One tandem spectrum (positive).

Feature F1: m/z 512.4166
57.070 19% = C4H9+
71.086 21% = C5H11+
85.101 19% = C6H13+
89.060 100% = C4H9O2+
95.086 20% = C7H11+
97.065 32% = C6H9O+
99.044 20% = C5H7O2+
109.101 20% = C8H13+
123.080 23%
133.086 59% = C6H13O3+
Call: [M+NH4]+ of C26H54O8; a weak lead is Dodecylheptaglycol, CCCCCCCCCCCCOCCOCCOCCOCCOCCOCCOCCO or something close to it. Likely class: Organooxygen compounds. Eluted at 632 s.
Structure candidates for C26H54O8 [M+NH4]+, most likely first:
Dodecylheptaglycol, CCCCCCCCCCCCOCCOCCOCCOCCOCCOCCOCCO: 41%
none of these: 59%

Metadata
Source given for the study: environmental samples
Preparation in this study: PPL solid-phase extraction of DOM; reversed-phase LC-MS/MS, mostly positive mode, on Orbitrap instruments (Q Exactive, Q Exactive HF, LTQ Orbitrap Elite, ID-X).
Material: algae extract 5% in marine DOM
Extract: PPL solid-phase extraction
Method: laboratory 19
Data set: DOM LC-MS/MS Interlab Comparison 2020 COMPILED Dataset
